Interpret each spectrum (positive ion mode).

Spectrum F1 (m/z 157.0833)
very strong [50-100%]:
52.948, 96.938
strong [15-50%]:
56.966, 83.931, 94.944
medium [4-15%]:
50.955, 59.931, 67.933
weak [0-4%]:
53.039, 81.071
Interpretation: Likely inorganic or metal-containing ion. (p = 0.80). Retention 3255 s.

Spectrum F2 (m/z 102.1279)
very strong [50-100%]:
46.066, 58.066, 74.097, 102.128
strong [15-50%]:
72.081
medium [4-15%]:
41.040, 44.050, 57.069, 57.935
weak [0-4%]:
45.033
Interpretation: Tentatively Triethylamine, CCN(CC)CC or a related isomer (C6H15N, [M+H]+). Class: Organonitrogen compounds. (p = 0.50). Retention 3261 s.
Possible structures for C6H15N [M+H]+ (probability): Triethylamine, CCN(CC)CC: 0.48; none of these: 0.52
Annotated peaks: m/z 41.040 C3H5+ (C3H11N lost); m/z 44.050 C2H6N+ (C4H10 lost); m/z 46.066 C2H8N+ (C4H8 lost); m/z 57.069 C4H9+ (C2H7N lost); m/z 58.066 C3H8N+ (C3H8 lost); m/z 72.081 C4H10N+ (C2H6 lost); m/z 74.097 C4H12N+ (C2H4 lost); m/z 102.128 C6H16N+ (precursor)

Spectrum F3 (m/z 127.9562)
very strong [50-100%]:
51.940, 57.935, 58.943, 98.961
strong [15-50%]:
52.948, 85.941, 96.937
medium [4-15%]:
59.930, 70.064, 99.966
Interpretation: Likely inorganic or metal-containing ion. (p = 0.80). Retention 3273 s.

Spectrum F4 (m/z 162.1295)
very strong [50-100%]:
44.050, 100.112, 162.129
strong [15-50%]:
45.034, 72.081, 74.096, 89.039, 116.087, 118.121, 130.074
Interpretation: Precursor loses C2H6O to 116.087. Low-mass fragments fit 100.112 C6H14N+, 89.039 C7H5+, 74.096 C4H12N+, 44.050 C2H6N+. Retention 3274 s.

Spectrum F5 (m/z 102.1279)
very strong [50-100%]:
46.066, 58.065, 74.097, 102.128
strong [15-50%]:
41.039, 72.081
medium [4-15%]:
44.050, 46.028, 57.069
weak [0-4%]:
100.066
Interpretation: Tentatively Triethylamine, CCN(CC)CC or a related isomer (C6H15N, [M+H]+). Class: Organonitrogen compounds. (p = 0.50). Retention 3294 s.
Possible structures for C6H15N [M+H]+ (probability): Triethylamine, CCN(CC)CC: 0.48; none of these: 0.52
Annotated peaks: m/z 41.039 C3H5+ (C3H11N lost); m/z 44.050 C2H6N+ (C4H10 lost); m/z 46.066 C2H8N+ (C4H8 lost); m/z 57.069 C4H9+ (C2H7N lost); m/z 58.065 C3H8N+ (C3H8 lost); m/z 72.081 C4H10N+ (C2H6 lost); m/z 74.097 C4H12N+ (C2H4 lost); m/z 102.128 C6H16N+ (precursor)

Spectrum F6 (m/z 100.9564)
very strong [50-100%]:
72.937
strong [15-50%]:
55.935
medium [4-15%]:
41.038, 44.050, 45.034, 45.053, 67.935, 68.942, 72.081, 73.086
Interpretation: Likely inorganic or metal-containing ion. (p = 0.80). Retention 3297 s.

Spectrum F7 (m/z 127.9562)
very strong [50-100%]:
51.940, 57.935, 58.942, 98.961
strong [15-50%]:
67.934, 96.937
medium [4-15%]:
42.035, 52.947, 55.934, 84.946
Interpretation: Likely inorganic or metal-containing ion. (p = 0.80). Retention 3308 s.

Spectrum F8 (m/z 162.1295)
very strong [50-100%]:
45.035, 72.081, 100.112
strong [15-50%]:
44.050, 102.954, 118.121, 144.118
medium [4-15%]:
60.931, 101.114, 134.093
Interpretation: Precursor loses H2O to 144.118. Low-mass fragments fit 100.112 C6H14N+, 72.081 C4H10N+, 44.050 C2H6N+. Retention 3311 s.

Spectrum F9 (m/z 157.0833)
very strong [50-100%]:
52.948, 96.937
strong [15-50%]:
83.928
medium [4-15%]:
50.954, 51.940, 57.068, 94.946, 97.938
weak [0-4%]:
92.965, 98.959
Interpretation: Likely inorganic or metal-containing ion. (p = 0.80). Retention 3312 s.

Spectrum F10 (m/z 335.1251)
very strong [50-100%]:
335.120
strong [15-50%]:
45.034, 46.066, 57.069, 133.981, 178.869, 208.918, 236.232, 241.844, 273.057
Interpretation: Low-mass fragments fit 57.069 C4H9+, 45.034 C2H5O+. Retention 3315 s.

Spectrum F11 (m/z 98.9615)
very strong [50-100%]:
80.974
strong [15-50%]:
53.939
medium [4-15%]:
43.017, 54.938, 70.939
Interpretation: Likely inorganic or metal-containing ion. (p = 0.80). Retention 3317 s.

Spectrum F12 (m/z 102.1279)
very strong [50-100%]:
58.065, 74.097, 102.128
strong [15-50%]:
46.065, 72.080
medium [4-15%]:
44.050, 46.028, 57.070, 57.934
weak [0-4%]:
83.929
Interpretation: Tentatively Triethylamine, CCN(CC)CC or a related isomer (C6H15N, [M+H]+). Class: Organonitrogen compounds. (p = 0.50). Retention 3326 s.
Possible structures for C6H15N [M+H]+ (probability): Triethylamine, CCN(CC)CC: 0.47; none of these: 0.53
Annotated peaks: m/z 44.050 C2H6N+ (C4H10 lost); m/z 46.065 C2H8N+ (C4H8 lost); m/z 57.070 C4H9+ (C2H7N lost); m/z 58.065 C3H8N+ (C3H8 lost); m/z 72.080 C4H10N+ (C2H6 lost); m/z 74.097 C4H12N+ (C2H4 lost); m/z 102.128 C6H16N+ (precursor)

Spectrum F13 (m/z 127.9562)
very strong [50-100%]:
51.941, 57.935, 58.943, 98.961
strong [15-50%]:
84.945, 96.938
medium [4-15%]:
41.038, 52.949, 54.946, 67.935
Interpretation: Likely inorganic or metal-containing ion. (p = 0.80). Retention 3345 s.

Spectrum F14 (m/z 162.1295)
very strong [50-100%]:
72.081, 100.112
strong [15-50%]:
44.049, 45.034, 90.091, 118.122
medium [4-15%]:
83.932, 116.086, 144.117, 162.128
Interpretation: Low-mass fragments fit 100.112 C6H14N+, 44.049 C2H6N+. Retention 3353 s.

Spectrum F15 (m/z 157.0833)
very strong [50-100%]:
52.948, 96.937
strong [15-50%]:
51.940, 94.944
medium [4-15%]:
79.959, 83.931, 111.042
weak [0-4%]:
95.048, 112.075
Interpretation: Likely inorganic or metal-containing ion. (p = 0.80). Retention 3355 s.

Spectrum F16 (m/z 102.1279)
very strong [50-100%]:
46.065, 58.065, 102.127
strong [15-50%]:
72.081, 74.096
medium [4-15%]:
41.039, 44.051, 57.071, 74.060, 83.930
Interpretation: Tentatively Triethylamine, CCN(CC)CC or a related isomer (C6H15N, [M+H]+). Class: Organonitrogen compounds. (p = 0.50). Retention 3359 s.
Possible structures for C6H15N [M+H]+ (probability): Triethylamine, CCN(CC)CC: 0.47; none of these: 0.53
Annotated peaks: m/z 41.039 C3H5+ (C3H11N lost); m/z 44.051 C2H6N+ (C4H10 lost); m/z 46.065 C2H8N+ (C4H8 lost); m/z 58.065 C3H8N+ (C3H8 lost); m/z 72.081 C4H10N+ (C2H6 lost); m/z 74.096 C4H12N+ (C2H4 lost); m/z 102.127 C6H16N+ (precursor)

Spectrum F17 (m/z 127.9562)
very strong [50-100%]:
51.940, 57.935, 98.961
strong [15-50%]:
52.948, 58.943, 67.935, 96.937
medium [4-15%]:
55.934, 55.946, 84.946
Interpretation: Likely inorganic or metal-containing ion. (p = 0.80). Retention 3382 s.

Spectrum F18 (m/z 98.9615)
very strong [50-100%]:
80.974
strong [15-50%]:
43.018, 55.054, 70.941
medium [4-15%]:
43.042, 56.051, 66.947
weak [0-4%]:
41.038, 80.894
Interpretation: Likely inorganic or metal-containing ion. (p = 0.80). Retention 3384 s.

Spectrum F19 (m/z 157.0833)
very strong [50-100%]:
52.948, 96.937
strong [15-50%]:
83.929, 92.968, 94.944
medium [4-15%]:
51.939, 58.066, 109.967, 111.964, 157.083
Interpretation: Likely inorganic or metal-containing ion. (p = 0.80). Retention 3388 s.

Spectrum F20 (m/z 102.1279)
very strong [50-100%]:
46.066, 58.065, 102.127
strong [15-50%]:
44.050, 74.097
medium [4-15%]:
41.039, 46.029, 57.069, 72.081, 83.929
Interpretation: Tentatively Triethylamine, CCN(CC)CC or a related isomer (C6H15N, [M+H]+). Class: Organonitrogen compounds. (p = 0.50). Retention 3392 s.
Possible structures for C6H15N [M+H]+ (probability): Triethylamine, CCN(CC)CC: 0.47; none of these: 0.53
Annotated peaks: m/z 41.039 C3H5+ (C3H11N lost); m/z 44.050 C2H6N+ (C4H10 lost); m/z 46.066 C2H8N+ (C4H8 lost); m/z 57.069 C4H9+ (C2H7N lost); m/z 58.065 C3H8N+ (C3H8 lost); m/z 72.081 C4H10N+ (C2H6 lost); m/z 74.097 C4H12N+ (C2H4 lost); m/z 102.127 C6H16N+ (precursor)

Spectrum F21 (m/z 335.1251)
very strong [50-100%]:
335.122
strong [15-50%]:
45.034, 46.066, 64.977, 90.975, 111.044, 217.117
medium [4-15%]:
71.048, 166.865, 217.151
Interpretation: Low-mass fragments fit 46.066 C2H8N+, 45.034 C2H5O+. Retention 3413 s.

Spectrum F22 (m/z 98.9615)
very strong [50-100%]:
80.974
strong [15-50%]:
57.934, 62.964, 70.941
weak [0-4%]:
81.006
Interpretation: Likely inorganic or metal-containing ion. (p = 0.80). Retention 3418 s.

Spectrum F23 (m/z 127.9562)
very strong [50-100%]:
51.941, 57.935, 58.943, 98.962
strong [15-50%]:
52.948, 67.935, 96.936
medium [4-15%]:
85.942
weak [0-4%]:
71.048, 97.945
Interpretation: Likely inorganic or metal-containing ion. (p = 0.80). Retention 3419 s.

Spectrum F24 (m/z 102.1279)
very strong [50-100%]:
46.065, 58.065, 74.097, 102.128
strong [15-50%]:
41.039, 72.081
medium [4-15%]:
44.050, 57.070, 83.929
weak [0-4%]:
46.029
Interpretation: Tentatively Triethylamine, CCN(CC)CC or a related isomer (C6H15N, [M+H]+). Class: Organonitrogen compounds. (p = 0.50). Retention 3425 s.
Possible structures for C6H15N [M+H]+ (probability): Triethylamine, CCN(CC)CC: 0.48; none of these: 0.52
Annotated peaks: m/z 41.039 C3H5+ (C3H11N lost); m/z 44.050 C2H6N+ (C4H10 lost); m/z 46.065 C2H8N+ (C4H8 lost); m/z 57.070 C4H9+ (C2H7N lost); m/z 58.065 C3H8N+ (C3H8 lost); m/z 72.081 C4H10N+ (C2H6 lost); m/z 74.097 C4H12N+ (C2H4 lost); m/z 102.128 C6H16N+ (precursor)

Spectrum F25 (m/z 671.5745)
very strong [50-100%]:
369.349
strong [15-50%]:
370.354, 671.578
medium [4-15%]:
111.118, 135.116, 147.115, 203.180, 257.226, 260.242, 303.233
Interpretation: Likely the lipid CE 20:5 (C47H74O2, [M+H]+). (p = 0.76). Retention 3427 s.
Annotated peaks: m/z 135.116 C10H15+; m/z 203.180 C15H23+; m/z 257.226 C19H29+; m/z 303.233 C20H31O2+; m/z 369.349 C27H45+; m/z 671.578 C47H75O2+ (precursor)

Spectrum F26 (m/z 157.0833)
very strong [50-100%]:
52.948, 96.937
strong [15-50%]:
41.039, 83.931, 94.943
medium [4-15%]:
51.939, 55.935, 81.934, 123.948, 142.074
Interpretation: Likely inorganic or metal-containing ion. (p = 0.80). Retention 3443 s.

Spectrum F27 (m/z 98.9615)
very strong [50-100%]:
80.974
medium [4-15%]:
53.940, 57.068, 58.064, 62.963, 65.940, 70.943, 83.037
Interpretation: Likely inorganic or metal-containing ion. (p = 0.80). Retention 3451 s.

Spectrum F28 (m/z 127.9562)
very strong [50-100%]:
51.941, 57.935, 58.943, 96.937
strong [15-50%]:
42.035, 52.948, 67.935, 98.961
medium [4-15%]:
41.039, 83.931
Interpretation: Likely inorganic or metal-containing ion. (p = 0.80). Retention 3452 s.

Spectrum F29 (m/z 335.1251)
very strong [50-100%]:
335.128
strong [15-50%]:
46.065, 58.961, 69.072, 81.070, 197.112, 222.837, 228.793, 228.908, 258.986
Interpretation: Low-mass fragments fit 81.070 C6H9+, 46.065 C2H8N+. Retention 3454 s.

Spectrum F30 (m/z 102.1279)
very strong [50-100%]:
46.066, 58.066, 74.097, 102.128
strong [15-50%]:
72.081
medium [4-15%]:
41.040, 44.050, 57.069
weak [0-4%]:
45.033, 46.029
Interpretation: Tentatively Triethylamine, CCN(CC)CC or a related isomer (C6H15N, [M+H]+). Class: Organonitrogen compounds. (p = 0.50). Retention 3459 s.
Possible structures for C6H15N [M+H]+ (probability): Triethylamine, CCN(CC)CC: 0.47; none of these: 0.53
Annotated peaks: m/z 41.040 C3H5+ (C3H11N lost); m/z 44.050 C2H6N+ (C4H10 lost); m/z 46.066 C2H8N+ (C4H8 lost); m/z 57.069 C4H9+ (C2H7N lost); m/z 58.066 C3H8N+ (C3H8 lost); m/z 72.081 C4H10N+ (C2H6 lost); m/z 74.097 C4H12N+ (C2H4 lost); m/z 102.128 C6H16N+ (precursor)

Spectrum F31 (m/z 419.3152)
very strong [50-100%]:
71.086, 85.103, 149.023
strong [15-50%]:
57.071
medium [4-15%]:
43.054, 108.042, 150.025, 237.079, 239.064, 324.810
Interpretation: Ion formula probably C26H43O4+. The call may need more than this one scan. (p = 0.60). Retention 3467 s.
Annotated peaks: m/z 43.054 C3H7+; m/z 71.086 C5H11+; m/z 149.023 C8H5O3+

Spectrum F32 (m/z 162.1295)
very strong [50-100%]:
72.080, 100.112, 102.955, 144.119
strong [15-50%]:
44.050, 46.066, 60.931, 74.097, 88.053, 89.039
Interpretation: Precursor loses H2O to 144.119. Low-mass fragments fit 100.112 C6H14N+, 89.039 C7H5+, 72.080 C4H10N+, 44.050 C2H6N+. Retention 3468 s.

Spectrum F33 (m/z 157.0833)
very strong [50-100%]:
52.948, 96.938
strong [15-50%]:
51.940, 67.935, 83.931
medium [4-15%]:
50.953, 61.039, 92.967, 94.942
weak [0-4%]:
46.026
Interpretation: Likely inorganic or metal-containing ion. (p = 0.80). Retention 3477 s.

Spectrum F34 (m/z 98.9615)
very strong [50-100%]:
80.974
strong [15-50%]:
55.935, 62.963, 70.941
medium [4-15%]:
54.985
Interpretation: Likely inorganic or metal-containing ion. (p = 0.80). Retention 3484 s.

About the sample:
Source: Homo sapiens
Mass spectrometer: 6545 Q-TOF LC/MS
Study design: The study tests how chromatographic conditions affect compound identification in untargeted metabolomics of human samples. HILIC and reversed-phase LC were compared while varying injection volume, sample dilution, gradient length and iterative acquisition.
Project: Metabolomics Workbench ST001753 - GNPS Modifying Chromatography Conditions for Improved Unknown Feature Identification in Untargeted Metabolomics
Tags: GNPS
MassIVE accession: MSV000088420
